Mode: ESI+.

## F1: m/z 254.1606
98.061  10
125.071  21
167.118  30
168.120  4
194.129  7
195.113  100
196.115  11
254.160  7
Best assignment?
Tentatively Verpacamide A, NC(N)=NCCCC1NC(=O)C2CCCN2C1=O or a related isomer (C11H19N5O2, [M+H]+). Likely class: Carboxylic acids and derivatives. Estimated probability 0.58. RT 0.4 min.
Chance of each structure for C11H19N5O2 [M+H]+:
- Verpacamide A, NC(N)=NCCCC1NC(=O)C2CCCN2C1=O (0.58)
- other (0.42)
Annotated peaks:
- 98.061 C5H8NO+
- 125.071 C6H9N2O+
- 167.118 C9H15N2O+ loss of C2H5N3O
- 194.129 C10H16N3O+ loss of CH4N2O
- 195.113 C10H15N2O2+ loss of CH5N3
- 254.160 precursor

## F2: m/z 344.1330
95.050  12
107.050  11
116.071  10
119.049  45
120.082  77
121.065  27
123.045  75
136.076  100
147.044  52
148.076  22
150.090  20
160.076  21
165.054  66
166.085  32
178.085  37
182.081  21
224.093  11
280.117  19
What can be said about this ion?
Likely formula C15H21NO8 ([M+H]+, ion C15H22NO8+). Estimated probability 0.83. RT 0.5 min.
Annotated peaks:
- 95.050 C6H7O+
- 107.050 C7H7O+
- 116.071 C5H10NO2+
- 119.049 C8H7O+
- 120.082 C8H10N+
- 121.065 C8H9O+
- 123.045 C7H7O2+
- 136.076 C8H10NO+
- 147.044 C9H7O2+
- 148.076 C9H10NO+
- 160.076 C10H10NO+
- 165.054 C9H9O3+
- 182.081 C9H12NO3+
- 224.093 C11H14NO4+
- 280.117 C14H18NO5+ loss of CH2O2 + H2O

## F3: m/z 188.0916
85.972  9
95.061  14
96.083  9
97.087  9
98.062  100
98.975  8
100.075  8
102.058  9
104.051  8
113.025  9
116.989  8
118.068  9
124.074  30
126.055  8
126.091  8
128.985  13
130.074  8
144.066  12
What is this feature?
Tentative composition C8H14NO4+. Estimated probability 0.82. RT 0.5 min.
Annotated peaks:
- 96.083 C6H10N+ loss of C2H4O4
- 98.062 C5H8NO+ loss of C3H6O3
- 100.075 C5H10NO+ loss of C3H4O3
- 104.051 C7H6N+ loss of CH8O4
- 113.025 C5H5O3+ loss of C3H9NO
- 126.055 C6H8NO2+ loss of C2H6O2
- 126.091 C7H12NO+ loss of CH2O3
- 144.066 C6H10NO3+ loss of C2H4O

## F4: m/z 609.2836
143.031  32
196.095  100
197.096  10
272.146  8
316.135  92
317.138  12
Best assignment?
Tentative composition C24H46N2NaO14+. Likely class: Carboxylic acids and derivatives. Estimated probability 0.73. RT 0.5 min.
Annotated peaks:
- 196.095 C8H15NNaO3+

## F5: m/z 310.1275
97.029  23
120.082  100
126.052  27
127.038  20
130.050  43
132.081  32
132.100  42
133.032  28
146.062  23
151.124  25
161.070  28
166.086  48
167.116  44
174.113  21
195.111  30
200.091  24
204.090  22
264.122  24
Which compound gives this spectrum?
Tentative composition C15H20NO6+. Estimated probability 0.83. RT 0.5 min.
Annotated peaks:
- 97.029 C5H5O2+
- 120.082 C8H10N+
- 127.038 C6H7O3+
- 130.050 C5H8NO3+
- 132.081 C9H10N+
- 146.062 C9H8NO+
- 166.086 C9H12NO2+
- 174.113 C8H16NO3+
- 200.091 C9H14NO4+
- 204.090 C8H14NO5+
- 264.122 C14H18NO4+ loss of CH2O2

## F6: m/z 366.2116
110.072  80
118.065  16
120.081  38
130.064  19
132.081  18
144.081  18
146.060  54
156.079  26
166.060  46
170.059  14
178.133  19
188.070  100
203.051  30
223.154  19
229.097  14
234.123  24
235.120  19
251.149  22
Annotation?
Tentatively CC(C)CC(N)C(=O)NC(Cc1cnc[nH]1)C(=O)N1CCCC1C(=O)O or a related isomer (C17H27N5O4, [M+H]+). Estimated probability 0.51. RT 0.6 min.
Chance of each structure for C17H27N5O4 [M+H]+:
- CC(C)CC(N)C(=O)NC(Cc1cnc[nH]1)C(=O)N1CCCC1C(=O)O (0.19)
- CCC(C)C(N)C(=O)NC(Cc1cnc[nH]1)C(=O)N1CCCC1C(=O)O (0.12)
- other (0.69)
Annotated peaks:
- 110.072 C5H8N3+
- 118.065 C8H8N+
- 120.081 C8H10N+
- 130.064 C9H8N+
- 132.081 C9H10N+
- 144.081 C10H10N+
- 146.060 C9H8NO+
- 166.060 C7H8N3O2+
- 178.133 C10H16N3+
- 223.154 C11H19N4O+
- 235.120 C11H15N4O2+
- 251.149 C12H19N4O2+

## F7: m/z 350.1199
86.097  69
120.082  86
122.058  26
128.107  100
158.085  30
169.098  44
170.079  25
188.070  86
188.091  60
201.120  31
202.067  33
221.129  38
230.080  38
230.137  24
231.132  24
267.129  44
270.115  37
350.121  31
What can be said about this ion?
[M+H]+ of C15H18F3NO5; best candidate, uncertain: Befloxatone, COCC1CN(c2ccc(OCCC(O)C(F)(F)F)cc2)C(=O)O1. Estimated probability 0.58. RT 0.6 min.
Chance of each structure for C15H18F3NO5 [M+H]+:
- Befloxatone, COCC1CN(c2ccc(OCCC(O)C(F)(F)F)cc2)C(=O)O1 (0.58)
- other (0.42)
Annotated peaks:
- 86.097 C5H12N+
- 128.107 C7H14NO+
- 350.121 precursor

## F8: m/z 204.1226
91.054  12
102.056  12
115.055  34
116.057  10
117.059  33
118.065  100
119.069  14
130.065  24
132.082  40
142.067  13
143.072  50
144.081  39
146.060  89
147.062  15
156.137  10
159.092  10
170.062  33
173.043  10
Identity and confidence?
Fragments with one fitting formula: 102.056 C4H8NO2+. RT 0.6 min.

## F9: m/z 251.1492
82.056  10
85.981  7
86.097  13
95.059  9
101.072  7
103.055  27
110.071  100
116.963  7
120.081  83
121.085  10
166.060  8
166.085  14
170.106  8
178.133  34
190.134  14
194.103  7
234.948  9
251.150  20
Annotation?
Likely formula C12H18N4O2 ([M+H]+, ion C12H19N4O2+). Likely class: Carboxylic acids and derivatives. A better scan would help confirm this. Estimated probability 0.77. RT 0.6 min.
Chance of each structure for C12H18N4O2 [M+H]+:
- Cyclo(histidyl-leucyl), CC(C)CC1NC(=O)C(Cc2cnc[nH]2)NC1=O (0.31)
- other (0.69)
Annotated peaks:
- 86.097 C5H12N+
- 95.059 C5H7N2+
- 101.072 C4H9N2O+
- 103.055 C8H7+
- 110.071 C5H8N3+
- 120.081 C8H10N+
- 166.060 C7H8N3O2+ loss of C5H11N
- 178.133 C10H16N3+ loss of C2H3NO2
- 190.134 C11H16N3+ loss of CH3NO2
- 251.150 precursor

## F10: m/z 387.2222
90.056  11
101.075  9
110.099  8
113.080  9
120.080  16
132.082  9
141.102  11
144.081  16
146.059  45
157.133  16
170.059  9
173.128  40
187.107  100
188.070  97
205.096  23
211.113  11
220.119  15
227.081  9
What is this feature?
Likely formula C17H30N4O6 ([M+H]+, ion C17H31N4O6+). A better scan would help confirm this. Estimated probability 0.89. RT 0.7 min.
Annotated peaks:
- 90.056 C3H8NO2+
- 120.080 C8H10N+
- 132.082 C9H10N+
- 141.102 C7H13N2O+
- 144.081 C10H10N+
- 157.133 C8H17N2O+
- 173.128 C8H17N2O2+
- 187.107 C8H15N2O3+
- 188.070 C11H10NO2+
- 211.113 C15H15O+
- 220.119 C9H18NO5+

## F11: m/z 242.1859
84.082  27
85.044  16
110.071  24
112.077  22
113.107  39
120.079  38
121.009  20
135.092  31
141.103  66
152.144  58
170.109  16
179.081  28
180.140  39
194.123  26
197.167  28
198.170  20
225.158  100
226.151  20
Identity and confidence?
The ion is C12H24N3O2+. A better scan would help confirm this. Estimated probability 0.95. RT 0.7 min.
Annotated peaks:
- 84.082 C5H10N+
- 110.071 C5H8N3+
- 112.077 C6H10NO+
- 113.107 C6H13N2+
- 120.079 C3H10N3O2+
- 141.103 C7H13N2O+
- 152.144 C10H18N+ loss of C2H6N2O2
- 180.140 C11H18NO+ loss of CH6N2O
- 197.167 C11H21N2O+ loss of CH3NO
- 225.158 C12H21N2O2+ loss of NH3

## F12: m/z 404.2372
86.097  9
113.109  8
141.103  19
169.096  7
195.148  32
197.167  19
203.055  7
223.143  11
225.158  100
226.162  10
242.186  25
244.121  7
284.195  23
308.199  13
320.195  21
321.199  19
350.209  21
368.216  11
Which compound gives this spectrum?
Mass differences fit 2 H2O to 368.216, 3 H2O to 350.209, C6H10O5 to 242.186. Fragments with one fitting formula: 113.109 C6H13N2+, 86.097 C5H12N+. RT 0.8 min.

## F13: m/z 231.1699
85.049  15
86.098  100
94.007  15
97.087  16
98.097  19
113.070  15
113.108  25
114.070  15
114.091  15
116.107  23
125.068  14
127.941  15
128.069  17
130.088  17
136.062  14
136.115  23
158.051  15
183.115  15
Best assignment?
Tentative composition C11H23N2O3+. A better scan would help confirm this. RT 0.8 min.

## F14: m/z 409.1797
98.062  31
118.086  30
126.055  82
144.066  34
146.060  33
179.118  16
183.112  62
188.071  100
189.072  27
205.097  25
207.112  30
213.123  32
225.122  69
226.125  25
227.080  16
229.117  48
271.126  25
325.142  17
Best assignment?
Mass differences fit C6H12O6 to 229.117. Fragments with one fitting formula: 118.086 C5H12NO2+. RT 0.8 min.

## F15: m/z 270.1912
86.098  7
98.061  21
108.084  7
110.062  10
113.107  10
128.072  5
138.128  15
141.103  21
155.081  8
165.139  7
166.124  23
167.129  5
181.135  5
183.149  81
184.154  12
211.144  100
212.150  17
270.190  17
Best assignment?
Tentatively cyclo(L-Leu-Arg), CC(C)CC1NC(=O)C(CCCNC(=N)N)NC1=O or a related isomer (C12H23N5O2, [M+H]+). Likely class: Carboxylic acids and derivatives. Estimated probability 0.59. RT 0.8 min.
Chance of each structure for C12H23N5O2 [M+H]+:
- cyclo(L-Leu-Arg), CC(C)CC1NC(=O)C(CCCNC(=N)N)NC1=O (0.59)
- CCC(C)C1NC(=O)C(CCCNC(=N)N)NC1=O (in silico) (0.05)
- other (0.36)
Annotated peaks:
- 86.098 C5H12N+
- 98.061 C5H8NO+
- 110.062 C6H8NO+
- 113.107 C6H13N2+
- 128.072 C6H10NO2+
- 138.128 C9H16N+
- 141.103 C7H13N2O+
- 155.081 C7H11N2O2+
- 165.139 C10H17N2+
- 166.124 C10H16NO+
- 181.135 C10H17N2O+ loss of C2H7N3O
- 212.150 C9H18N5O+ loss of C3H6O
- 270.190 precursor

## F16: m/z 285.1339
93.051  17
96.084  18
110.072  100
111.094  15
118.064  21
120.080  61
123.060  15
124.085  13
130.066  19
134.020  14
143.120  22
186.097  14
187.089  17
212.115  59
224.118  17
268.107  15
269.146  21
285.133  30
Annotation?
Tentatively CYCLO(-HIS-PHE), O=C1NC(Cc2cnc[nH]2)C(=O)NC1Cc1ccccc1 or a related isomer (C15H16N4O2, [M+H]+). Likely class: Carboxylic acids and derivatives. A better scan would help confirm this. Estimated probability 0.56. RT 0.9 min.
Chance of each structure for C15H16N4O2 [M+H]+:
- CYCLO(-HIS-PHE), O=C1NC(Cc2cnc[nH]2)C(=O)NC1Cc1ccccc1 (0.56)
- other (0.44)
Annotated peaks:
- 110.072 C5H8N3+
- 111.094 C6H11N2+
- 118.064 C8H8N+
- 120.080 C8H10N+
- 130.066 C9H8N+
- 187.089 C11H11N2O+ loss of C4H6N2O
- 224.118 C14H14N3+ loss of CH3NO2
- 268.107 C15H14N3O2+ loss of NH3
- 285.133 precursor

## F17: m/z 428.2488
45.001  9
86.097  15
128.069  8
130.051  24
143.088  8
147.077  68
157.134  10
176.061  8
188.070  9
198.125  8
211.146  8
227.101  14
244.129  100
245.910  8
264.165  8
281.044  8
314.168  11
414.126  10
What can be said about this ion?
Likely formula C19H33N5O6 ([M+H]+, ion C19H34N5O6+). Likely class: Polypeptides. A better scan would help confirm this. Estimated probability 0.89. RT 1.1 min.
Chance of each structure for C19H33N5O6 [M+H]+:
- CC(C)CC(NC(=O)C(C)N)C(=O)N1CCCC1C(=O)NC(CCC(N)=O)C(=O)O (in silico) (0.11)
- CCC(C)C(NC(=O)C(C)N)C(=O)N1CCCC1C(=O)NC(CCC(N)=O)C(=O)O (in silico) (0.06)
- other (0.83)
Annotated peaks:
- 86.097 C5H12N+
- 130.051 C5H8NO3+
- 147.077 C5H11N2O3+
- 157.134 C8H17N2O+
- 188.070 C11H10NO2+
- 198.125 C9H16N3O2+
- 211.146 C11H19N2O2+
- 227.101 C5H15N4O6+
- 264.165 C9H22N5O4+

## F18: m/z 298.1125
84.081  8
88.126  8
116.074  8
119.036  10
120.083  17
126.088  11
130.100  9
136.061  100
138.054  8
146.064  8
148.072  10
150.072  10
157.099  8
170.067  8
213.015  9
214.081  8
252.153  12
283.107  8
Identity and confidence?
Mass differences fit C6H10O5 to 136.061. Fragments with one fitting formula: 84.081 C5H10N+. RT 1.1 min.

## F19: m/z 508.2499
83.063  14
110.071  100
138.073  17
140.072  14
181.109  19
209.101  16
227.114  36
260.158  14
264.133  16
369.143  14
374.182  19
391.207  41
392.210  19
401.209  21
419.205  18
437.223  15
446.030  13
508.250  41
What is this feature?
Likely formula C22H33N7O7 ([M+H]+, ion C22H34N7O7+). A better scan would help confirm this. Estimated probability 0.87. RT 1.1 min.
Chance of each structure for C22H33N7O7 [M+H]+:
- CC(C)CC(NC(=O)CNC(=O)C1CCC(=O)N1)C(=O)NC(Cc1cnc[nH]1)C(=O)NC(C)C(=O)O (in silico) (0.06)
- CCC(C)C(NC(=O)CNC(=O)C1CCC(=O)N1)C(=O)NC(Cc1cnc[nH]1)C(=O)NC(C)C(=O)O (in silico) (0.04)
- other (0.90)
Annotated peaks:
- 110.071 C5H8N3+
- 140.072 C7H10NO2+
- 419.205 C19H27N6O5+ loss of C3H7NO2
- 508.250 precursor

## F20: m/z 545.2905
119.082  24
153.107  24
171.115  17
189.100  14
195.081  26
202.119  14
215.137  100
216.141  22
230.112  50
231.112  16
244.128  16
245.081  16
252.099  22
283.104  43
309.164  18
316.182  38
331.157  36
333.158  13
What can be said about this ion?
Likely formula C23H40N6O9 ([M+H]+, ion C23H41N6O9+). A better scan would help confirm this. Estimated probability 0.87. RT 1.2 min.
Chance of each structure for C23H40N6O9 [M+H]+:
- CC(C)C(NC(=O)C1CCCN1C(=O)C(NC(=O)C(CCC(N)=O)NC(=O)C(N)C(C)O)C(C)O)C(=O)O (in silico) (0.15)
- other (0.85)
Annotated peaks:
- 119.082 C4H11N2O2+
- 171.115 C8H15N2O2+
- 189.100 C6H13N4O3+
- 195.081 C14H11O+
- 202.119 C8H16N3O3+
- 252.099 C11H14N3O4+
- 309.164 C12H25N2O7+
- 316.182 C9H26N5O7+
- 331.157 C8H23N6O8+

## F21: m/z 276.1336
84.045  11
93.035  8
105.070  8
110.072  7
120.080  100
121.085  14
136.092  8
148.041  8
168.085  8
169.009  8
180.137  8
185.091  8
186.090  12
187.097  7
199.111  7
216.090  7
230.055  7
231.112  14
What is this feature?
Likely formula C14H17N3O3 ([M+H]+, ion C14H18N3O3+). A better scan would help confirm this. Estimated probability 0.72. RT 1.2 min.
Annotated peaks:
- 84.045 C4H6NO+
- 93.035 C6H5O+
- 105.070 C8H9+
- 110.072 C5H8N3+
- 120.080 C8H10N+
- 148.041 C8H6NO2+
- 180.137 C11H18NO+ loss of C3N2O2
- 185.091 C8H13N2O3+ loss of C6H5N
- 186.090 C12H12NO+ loss of C2H6N2O2
- 231.112 C13H15N2O2+ loss of CH3NO

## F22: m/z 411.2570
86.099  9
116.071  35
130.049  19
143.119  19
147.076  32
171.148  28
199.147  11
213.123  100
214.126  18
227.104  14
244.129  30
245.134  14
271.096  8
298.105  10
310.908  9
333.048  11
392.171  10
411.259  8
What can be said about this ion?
Fragments with one fitting formula: 116.071 C5H10NO2+, 86.099 C5H12N+. RT 1.5 min.

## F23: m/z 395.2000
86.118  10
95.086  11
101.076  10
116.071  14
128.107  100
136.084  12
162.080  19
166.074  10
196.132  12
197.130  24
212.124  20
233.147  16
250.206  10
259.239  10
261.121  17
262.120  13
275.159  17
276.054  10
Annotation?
Mass differences fit C6H10O5 to 233.147. Fragments with one fitting formula: 116.071 C5H10NO2+. Candidate ion formulas, none certain: C20H31N2O4S+ 0.11. RT 1.5 min.

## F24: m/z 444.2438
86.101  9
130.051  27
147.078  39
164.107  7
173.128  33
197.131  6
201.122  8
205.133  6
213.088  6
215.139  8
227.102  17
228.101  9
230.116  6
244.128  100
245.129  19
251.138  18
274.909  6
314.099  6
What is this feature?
Likely formula C19H33N5O7 ([M+H]+, ion C19H34N5O7+). A better scan would help confirm this. Estimated probability 0.81. RT 1.6 min.
Annotated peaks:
- 130.051 C5H8NO3+
- 147.078 C5H11N2O3+
- 164.107 C10H14NO+
- 173.128 C8H17N2O2+
- 213.088 C9H13N2O4+
- 215.139 C10H19N2O3+
- 314.099 C12H16N3O7+

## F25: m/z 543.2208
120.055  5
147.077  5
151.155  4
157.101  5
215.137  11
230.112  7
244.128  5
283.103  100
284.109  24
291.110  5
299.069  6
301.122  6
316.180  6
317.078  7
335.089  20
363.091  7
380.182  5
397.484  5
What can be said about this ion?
The ion is C28H32N4NaO6+. A better scan would help confirm this. Estimated probability 0.96. RT 1.7 min.
Annotated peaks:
- 215.137 C8H20N2NaO3+
- 363.091 C21H15O6+

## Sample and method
Organism: Staphylococcus aureus
Instrument: maxis
Preparation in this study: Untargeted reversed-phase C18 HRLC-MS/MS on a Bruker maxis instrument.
This injection: medium: RPMI
Project: UCSD U01 iARM Preliminary Metabolomics Untargeted RP-C18
Repository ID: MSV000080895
